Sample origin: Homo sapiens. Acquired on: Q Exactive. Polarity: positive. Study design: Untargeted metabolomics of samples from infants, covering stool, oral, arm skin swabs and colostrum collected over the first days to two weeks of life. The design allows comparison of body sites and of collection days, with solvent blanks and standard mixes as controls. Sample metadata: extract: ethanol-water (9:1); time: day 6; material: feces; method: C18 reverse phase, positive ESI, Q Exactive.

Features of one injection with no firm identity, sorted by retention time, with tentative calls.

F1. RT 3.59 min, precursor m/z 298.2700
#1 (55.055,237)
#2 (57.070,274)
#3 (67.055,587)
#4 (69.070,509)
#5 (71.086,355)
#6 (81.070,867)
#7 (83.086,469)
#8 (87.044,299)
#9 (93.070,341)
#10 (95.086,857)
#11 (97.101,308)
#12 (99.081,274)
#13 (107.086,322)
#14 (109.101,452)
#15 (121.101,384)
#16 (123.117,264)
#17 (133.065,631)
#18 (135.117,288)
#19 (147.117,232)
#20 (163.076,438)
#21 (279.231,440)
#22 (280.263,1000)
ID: Fragments with one fitting formula: 97.101 C7H13+, 95.086 C7H11+, 93.070 C7H9+, 87.044 C4H7O2+, 83.086 C6H11+, 81.070 C6H9+, 71.086 C5H11+, 69.070 C5H9+, 67.055 C5H7+, 57.070 C4H9+, 55.055 C4H7+. No formula scored well. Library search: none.

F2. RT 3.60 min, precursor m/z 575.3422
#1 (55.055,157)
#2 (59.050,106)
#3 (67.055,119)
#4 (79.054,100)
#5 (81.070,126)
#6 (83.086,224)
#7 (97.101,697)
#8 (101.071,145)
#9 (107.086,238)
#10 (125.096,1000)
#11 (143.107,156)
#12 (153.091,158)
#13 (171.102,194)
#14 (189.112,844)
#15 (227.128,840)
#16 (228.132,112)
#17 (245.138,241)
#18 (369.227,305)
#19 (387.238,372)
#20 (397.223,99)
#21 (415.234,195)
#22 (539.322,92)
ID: Best ion formula, uncertain: C29H51O11+.
Annotated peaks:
  m/z 55.055 C4H7+
  m/z 59.050 C3H7O+
  m/z 67.055 C5H7+
  m/z 79.054 C6H7+
  m/z 81.070 C6H9+
  m/z 83.086 C6H11+
  m/z 97.101 C7H13+
  m/z 107.086 C8H11+
  m/z 125.096 C8H13O+
  m/z 143.107 C8H15O2+
  m/z 153.091 C9H13O2+
  m/z 171.102 C9H15O3+
  m/z 189.112 C9H17O4+
  m/z 227.128 C12H19O4+
  m/z 245.138 C12H21O5+
  m/z 369.227 C20H33O6+
  m/z 387.238 C20H35O7+ loss of C9H16O4
  m/z 397.223 C21H33O7+ loss of C8H18O4
  m/z 415.234 C21H35O8+ loss of C8H16O3
  m/z 539.322 C29H47O9+ loss of 2 H2O

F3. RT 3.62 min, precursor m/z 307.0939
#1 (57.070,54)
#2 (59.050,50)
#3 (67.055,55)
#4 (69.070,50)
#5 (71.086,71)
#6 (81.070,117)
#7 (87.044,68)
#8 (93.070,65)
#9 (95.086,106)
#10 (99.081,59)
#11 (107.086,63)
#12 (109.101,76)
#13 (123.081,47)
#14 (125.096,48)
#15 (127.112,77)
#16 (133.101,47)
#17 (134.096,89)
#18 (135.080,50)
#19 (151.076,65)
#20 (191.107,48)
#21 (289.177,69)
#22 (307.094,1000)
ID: C17H16NaO4+; most likely C17H16O4 as [M+Na]+. No structure assigned. Confidence 0.72.
Annotated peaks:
  m/z 57.070 C4H9+
  m/z 59.050 C3H7O+
  m/z 67.055 C5H7+
  m/z 69.070 C5H9+
  m/z 71.086 C5H11+
  m/z 81.070 C6H9+
  m/z 87.044 C4H7O2+
  m/z 93.070 C7H9+
  m/z 95.086 C7H11+
  m/z 99.081 C6H11O+
  m/z 107.086 C8H11+
  m/z 123.081 C8H11O+ loss of C9H5NaO3
  m/z 135.080 C9H11O+ loss of C8H5NaO3
  m/z 151.076 C9H11O2+ loss of C8H5NaO2
  m/z 307.094 C17H16NaO4+ (precursor)
